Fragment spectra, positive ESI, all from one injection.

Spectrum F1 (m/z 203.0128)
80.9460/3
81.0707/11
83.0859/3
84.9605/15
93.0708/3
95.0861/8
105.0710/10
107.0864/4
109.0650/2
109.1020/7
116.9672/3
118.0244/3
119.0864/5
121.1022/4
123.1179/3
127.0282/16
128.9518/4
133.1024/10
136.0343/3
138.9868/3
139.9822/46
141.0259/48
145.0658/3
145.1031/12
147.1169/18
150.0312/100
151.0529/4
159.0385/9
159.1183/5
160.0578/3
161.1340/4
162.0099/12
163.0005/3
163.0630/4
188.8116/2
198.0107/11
No formula scored well. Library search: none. It comes off at 156 s.

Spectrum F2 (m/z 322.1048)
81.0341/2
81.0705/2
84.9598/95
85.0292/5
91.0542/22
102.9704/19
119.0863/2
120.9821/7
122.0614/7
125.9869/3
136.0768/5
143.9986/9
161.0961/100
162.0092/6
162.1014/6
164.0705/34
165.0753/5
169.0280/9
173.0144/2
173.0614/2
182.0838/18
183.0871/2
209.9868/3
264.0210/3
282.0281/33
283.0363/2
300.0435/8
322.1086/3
By mass alone: 91.0542 C7H7+, 85.0292 C4H5O2+. No formula scored well. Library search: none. It comes off at 141 s.

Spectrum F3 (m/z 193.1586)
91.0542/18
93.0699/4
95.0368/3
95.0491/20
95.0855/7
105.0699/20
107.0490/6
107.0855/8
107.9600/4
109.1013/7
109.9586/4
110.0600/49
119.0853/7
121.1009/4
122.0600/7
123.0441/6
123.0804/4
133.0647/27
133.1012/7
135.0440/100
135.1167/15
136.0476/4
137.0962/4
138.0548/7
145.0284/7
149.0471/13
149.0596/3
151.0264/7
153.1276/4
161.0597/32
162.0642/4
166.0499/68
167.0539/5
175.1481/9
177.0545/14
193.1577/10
Ion formula C13H21O+; adduct and structure open. Some main peaks are unassigned, so the spectrum may be mixed. It comes off at 135 s.

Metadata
Organism or sample type: Zea mays with Bacillus subtilis
Mass spectrometer: Q-Exactive
Preparation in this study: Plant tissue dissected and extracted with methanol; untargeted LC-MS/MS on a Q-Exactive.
Extract: methanol
Treatment: Bacillus subtilis inoculation
Material: corn plant tissue
Data set: Corn-Bacillus Interaction V
